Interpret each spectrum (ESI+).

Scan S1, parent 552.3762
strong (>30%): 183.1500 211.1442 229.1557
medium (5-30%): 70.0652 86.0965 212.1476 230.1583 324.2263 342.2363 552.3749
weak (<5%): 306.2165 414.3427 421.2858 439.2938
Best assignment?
C28H50N5O6+; most likely C28H49N5O6 as [M+H]+. No structure assigned. Observed at 271 s.

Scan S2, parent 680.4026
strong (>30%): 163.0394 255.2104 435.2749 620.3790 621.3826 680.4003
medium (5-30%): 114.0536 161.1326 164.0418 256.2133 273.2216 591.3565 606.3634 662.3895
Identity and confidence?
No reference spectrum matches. No confident formula. Neutral losses: H2O to 662.3895, C2H4O2 to 620.3790. By mass alone: 161.1326 C12H17+. Observed at 277 s.

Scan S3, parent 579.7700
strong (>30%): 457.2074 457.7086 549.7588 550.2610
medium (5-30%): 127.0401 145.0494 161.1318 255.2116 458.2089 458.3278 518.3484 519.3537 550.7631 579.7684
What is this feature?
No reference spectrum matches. No confident formula. Neutral losses: CH2O to 549.7588. By mass alone: 161.1318 C12H17+. Observed at 277 s.

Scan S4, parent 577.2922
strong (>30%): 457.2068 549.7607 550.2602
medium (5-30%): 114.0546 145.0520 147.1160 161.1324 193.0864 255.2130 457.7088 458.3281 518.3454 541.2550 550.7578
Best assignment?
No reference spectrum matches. No confident formula. By mass alone: 161.1324 C12H17+, 147.1160 C11H15+, 114.0546 C5H8NO2+. Observed at 278 s.

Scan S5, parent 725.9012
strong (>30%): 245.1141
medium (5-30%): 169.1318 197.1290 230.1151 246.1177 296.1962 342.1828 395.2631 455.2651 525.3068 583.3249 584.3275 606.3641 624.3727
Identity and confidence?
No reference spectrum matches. No confident formula. Observed at 279 s.

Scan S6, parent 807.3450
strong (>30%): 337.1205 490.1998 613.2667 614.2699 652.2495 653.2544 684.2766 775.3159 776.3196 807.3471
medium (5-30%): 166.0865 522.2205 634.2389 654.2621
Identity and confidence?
[M+H]+ of C41H50N4O13; a weak lead is C=CC1=C(C)C(Cc2[nH]c(C3c4[nH]c(Cc5[nH]c(C=O)c(C)c5CCOC5OC(CO)C(O)C(O)C5O)c(C)c4C(=O)C3C(=O)OC)c(CCC(=O)O)c2C)NC1=O or something close to it. Likely class: Tetrapyrroles and derivatives. Observed at 284 s.
Peaks: 807.3471: precursor | 775.3159: C40H47N4O12+ | 654.2621: C33H40N3O11+ | 653.2544: C33H39N3O11+• | 652.2495: C33H38N3O11+ | 634.2389: C33H36N3O10+ | 166.0865: C9H12NO2+
Ranked candidates for C41H50N4O13 [M+H]+: C=CC1=C(C)C(Cc2[nH]c(C3c4[nH]c(Cc5[nH]c(C=O)c(C)c5CCOC5OC(CO)C(O)C(O)C5O)c(C)c4C(=O)C3C(=O)OC)c(CCC(=O)O)c2C)NC1=O 0.61 | other 0.39

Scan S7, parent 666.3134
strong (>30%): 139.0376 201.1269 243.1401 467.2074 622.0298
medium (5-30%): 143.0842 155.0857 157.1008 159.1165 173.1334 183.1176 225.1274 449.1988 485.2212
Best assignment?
Ion formula C33H48NO13+; adduct and structure open. Observed at 291 s.

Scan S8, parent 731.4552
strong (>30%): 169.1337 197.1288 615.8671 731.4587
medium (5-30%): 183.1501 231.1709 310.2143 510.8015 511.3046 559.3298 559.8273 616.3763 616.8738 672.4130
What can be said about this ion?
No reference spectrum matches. No confident formula. By mass alone: 169.1337 C9H17N2O+. Observed at 292 s.

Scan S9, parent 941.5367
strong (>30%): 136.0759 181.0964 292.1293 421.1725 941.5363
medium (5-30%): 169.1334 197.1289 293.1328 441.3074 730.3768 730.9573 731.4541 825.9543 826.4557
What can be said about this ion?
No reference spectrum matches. No confident formula. By mass alone: 169.1334 C9H17N2O+, 136.0759 C8H10NO+. Possible markers: 136.0759 (tyrosine immonium). Observed at 294 s.

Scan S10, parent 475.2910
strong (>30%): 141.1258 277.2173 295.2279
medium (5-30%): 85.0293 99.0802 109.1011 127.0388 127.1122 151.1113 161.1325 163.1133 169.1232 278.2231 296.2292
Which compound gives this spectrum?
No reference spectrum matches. No confident formula. Neutral losses: C6H12O6 to 295.2279. By mass alone: 161.1325 C12H17+, 127.1122 C8H15O+, 127.0388 C6H7O3+, 109.1011 C8H13+. Observed at 307 s.

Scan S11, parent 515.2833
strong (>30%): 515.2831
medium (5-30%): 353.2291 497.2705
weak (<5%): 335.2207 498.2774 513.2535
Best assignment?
Tentative composition C24H44NaO10+. Observed at 307 s.
Peaks: 515.2831: precursor | 497.2705: C24H42NaO9+ | 353.2291: C18H34NaO5+

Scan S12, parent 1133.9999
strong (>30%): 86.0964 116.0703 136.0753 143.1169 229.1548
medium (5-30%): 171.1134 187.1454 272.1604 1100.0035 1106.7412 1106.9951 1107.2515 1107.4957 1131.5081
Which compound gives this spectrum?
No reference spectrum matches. No confident formula. By mass alone: 116.0703 C5H10NO2+, 86.0964 C5H12N+. Possible markers: 86.0964 (leucine or isoleucine immonium). Observed at 317 s.

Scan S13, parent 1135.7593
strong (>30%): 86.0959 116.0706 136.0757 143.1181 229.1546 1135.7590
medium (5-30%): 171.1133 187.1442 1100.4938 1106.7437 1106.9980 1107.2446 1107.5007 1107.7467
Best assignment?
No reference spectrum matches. No confident formula. By mass alone: 143.1181 C7H15N2O+, 136.0757 C8H10NO+, 116.0706 C5H10NO2+, 86.0959 C5H12N+. Possible markers: 136.0757 (tyrosine immonium), 86.0959 (leucine or isoleucine immonium). Observed at 318 s.

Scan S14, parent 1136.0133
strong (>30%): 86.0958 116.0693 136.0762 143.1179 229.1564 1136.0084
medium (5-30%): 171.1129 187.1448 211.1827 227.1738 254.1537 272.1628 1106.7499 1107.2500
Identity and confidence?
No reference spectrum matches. No confident formula. By mass alone: 143.1179 C7H15N2O+, 136.0762 C8H10NO+, 86.0958 C5H12N+. Possible markers: 136.0762 (tyrosine immonium), 86.0958 (leucine or isoleucine immonium). Observed at 319 s.

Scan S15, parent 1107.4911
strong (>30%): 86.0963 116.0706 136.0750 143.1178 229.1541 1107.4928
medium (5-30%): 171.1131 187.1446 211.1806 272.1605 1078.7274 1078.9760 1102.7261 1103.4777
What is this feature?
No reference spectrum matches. No confident formula. By mass alone: 143.1178 C7H15N2O+, 116.0706 C5H10NO2+, 86.0963 C5H12N+. Possible markers: 86.0963 (leucine or isoleucine immonium). Observed at 320 s.

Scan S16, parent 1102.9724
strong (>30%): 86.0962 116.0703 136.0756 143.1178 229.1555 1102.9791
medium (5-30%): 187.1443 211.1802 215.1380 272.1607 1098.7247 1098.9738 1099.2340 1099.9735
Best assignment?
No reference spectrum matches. No confident formula. By mass alone: 143.1178 C7H15N2O+, 136.0756 C8H10NO+, 116.0703 C5H10NO2+, 86.0962 C5H12N+. Possible markers: 136.0756 (tyrosine immonium), 86.0962 (leucine or isoleucine immonium). Observed at 321 s.

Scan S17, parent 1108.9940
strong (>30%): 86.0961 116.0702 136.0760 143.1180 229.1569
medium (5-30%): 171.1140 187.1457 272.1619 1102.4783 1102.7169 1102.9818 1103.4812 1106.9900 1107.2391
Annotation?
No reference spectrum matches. No confident formula. By mass alone: 143.1180 C7H15N2O+, 136.0760 C8H10NO+, 116.0702 C5H10NO2+, 86.0961 C5H12N+. Possible markers: 136.0760 (tyrosine immonium), 86.0961 (leucine or isoleucine immonium). Observed at 321 s.

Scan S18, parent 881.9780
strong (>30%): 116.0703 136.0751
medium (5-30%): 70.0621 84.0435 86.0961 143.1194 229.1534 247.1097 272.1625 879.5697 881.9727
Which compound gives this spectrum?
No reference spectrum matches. No confident formula. By mass alone: 116.0703 C5H10NO2+, 86.0961 C5H12N+, 84.0435 C4H6NO+. Possible markers: 86.0961 (leucine or isoleucine immonium). Observed at 322 s.

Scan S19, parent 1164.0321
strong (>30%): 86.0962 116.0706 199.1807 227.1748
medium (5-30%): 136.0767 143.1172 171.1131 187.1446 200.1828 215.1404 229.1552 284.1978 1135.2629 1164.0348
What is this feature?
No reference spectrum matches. No confident formula. By mass alone: 116.0706 C5H10NO2+, 86.0962 C5H12N+. Possible markers: 86.0962 (leucine or isoleucine immonium). Observed at 325 s.

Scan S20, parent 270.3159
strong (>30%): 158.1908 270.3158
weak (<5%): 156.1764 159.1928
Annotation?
Likely Dimethyldioctylammonium, CCCCCCCC[N+](C)(C)CCCCCCCC (C18H40N, [M]+). Likely class: Organonitrogen compounds. Observed at 401 s.
Peaks: 270.3158: precursor | 158.1908: C10H24N+
Ranked candidates for C18H40N [M]+: Dimethyldioctylammonium, CCCCCCCC[N+](C)(C)CCCCCCCC 0.83 | other 0.17

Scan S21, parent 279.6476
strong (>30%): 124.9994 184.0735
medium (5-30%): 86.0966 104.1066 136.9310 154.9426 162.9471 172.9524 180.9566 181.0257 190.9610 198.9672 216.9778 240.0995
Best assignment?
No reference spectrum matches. No confident formula. Observed at 403 s.

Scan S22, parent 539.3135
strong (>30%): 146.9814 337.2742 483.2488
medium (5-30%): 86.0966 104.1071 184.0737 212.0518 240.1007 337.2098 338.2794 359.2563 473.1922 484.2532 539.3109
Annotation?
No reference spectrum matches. No confident formula. Neutral losses: C4H8 to 483.2488. By mass alone: 104.1071 C5H14NO+, 86.0966 C5H12N+. Observed at 403 s.

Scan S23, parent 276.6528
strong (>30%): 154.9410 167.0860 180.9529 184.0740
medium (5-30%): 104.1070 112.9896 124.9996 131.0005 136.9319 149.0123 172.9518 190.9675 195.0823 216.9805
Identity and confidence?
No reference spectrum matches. No confident formula. Observed at 421 s.

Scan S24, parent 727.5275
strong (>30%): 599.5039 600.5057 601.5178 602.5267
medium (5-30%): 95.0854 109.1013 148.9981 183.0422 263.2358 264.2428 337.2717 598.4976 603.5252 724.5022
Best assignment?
[M+H]+ of C41H75O8P; a weak lead is CCCCCC=CCC=CCCCCCCCC(=O)OC(COC(=O)CCCCCCCC=CCCCCCCCC)COP(=O)(O)OCC or something close to it. Observed at 549 s.
Peaks: 602.5267: C39H70O4+• | 601.5178: C39H69O4+ | 599.5039: C39H67O4+ | 598.4976: C39H66O4+• | 337.2717: C21H37O3+ | 263.2358: C18H31O+ | 183.0422: C5H12O5P+ | 109.1013: C8H13+ | 95.0854: C7H11+
Ranked candidates for C41H75O8P [M+H]+: CCCCCC=CCC=CCCCCCCCC(=O)OC(COC(=O)CCCCCCCC=CCCCCCCCC)COP(=O)(O)OCC 0.59 | CCCCCC=CCC=CCCCCCCCCCC(=O)OC(COC(=O)CCCCCCCC=CCCCCCC)COP(=O)(O)OCC 0.04 | other 0.37

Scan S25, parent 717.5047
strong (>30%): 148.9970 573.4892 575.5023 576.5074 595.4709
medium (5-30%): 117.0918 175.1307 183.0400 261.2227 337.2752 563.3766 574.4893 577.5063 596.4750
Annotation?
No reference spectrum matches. No confident formula. Observed at 583 s.

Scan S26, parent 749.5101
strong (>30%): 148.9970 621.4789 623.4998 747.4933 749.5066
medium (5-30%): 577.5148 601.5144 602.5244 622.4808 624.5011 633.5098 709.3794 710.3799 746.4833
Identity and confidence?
C41H75NaO8P+; most likely C41H75O8P as [M+Na]+. No structure assigned. Likely class: Glycerophospholipids. Observed at 583 s.
Peaks: 749.5066: precursor | 601.5144: C37H70NaO4+ | 577.5148: C35H70NaO4+ | 148.9970: C2H7NaO4P+
Ranked candidates for C41H75O8P [M+Na]+: CCCCCC=CCC=CCCCCCCCC(=O)OC(COC(=O)CCCCCCCC=CCCCCCCCC)COP(=O)(O)OCC 0.30 | CCC=CCC=CCC=CCCCCCCCCCC(=O)OC(COC(=O)CCCCCCCCCCCCCCC)COP(=O)(O)OCC 0.08 | CCCC=CCC=CCCCCCCCC(=O)OC(COC(=O)CCCCCCCCCC=CCCCCCCCC)COP(=O)(O)OCC 0.04 | other 0.58

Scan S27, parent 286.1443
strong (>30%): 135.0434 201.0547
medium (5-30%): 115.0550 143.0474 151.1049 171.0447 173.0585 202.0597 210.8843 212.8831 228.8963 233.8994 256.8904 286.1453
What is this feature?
Ion formula C17H20NO3+; adduct and structure open. Likely class: Benzodioxoles. This scan alone may not settle the call. Observed at 602 s.
Peaks: 286.1453: precursor | 201.0547: C12H9O3+ | 171.0447: C11H7O2+ | 135.0434: C8H7O2+ | 115.0550: C9H7+

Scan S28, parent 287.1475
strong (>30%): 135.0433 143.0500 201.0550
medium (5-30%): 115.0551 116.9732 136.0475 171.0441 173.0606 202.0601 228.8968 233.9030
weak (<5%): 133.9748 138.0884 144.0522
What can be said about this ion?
Ion formula C17H20NO3+; adduct and structure open. Likely class: Benzodioxoles. What was isolated is the M+1 isotope of that ion. Observed at 613 s.

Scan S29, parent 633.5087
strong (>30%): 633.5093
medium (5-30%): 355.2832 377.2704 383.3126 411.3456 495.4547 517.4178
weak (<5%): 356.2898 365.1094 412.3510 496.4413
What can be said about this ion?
C37H70NaO6+; most likely C37H70O6 as [M+Na]+. No structure assigned. Likely class: Glycerolipids. Observed at 632 s.
Peaks: 633.5093: precursor | 383.3126: C21H44NaO4+

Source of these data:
Source given for the study: food metagenome
Acquired on: maXis
Run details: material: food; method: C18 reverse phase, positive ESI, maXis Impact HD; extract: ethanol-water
Data set: GFOP - Food - Plate1-26;28
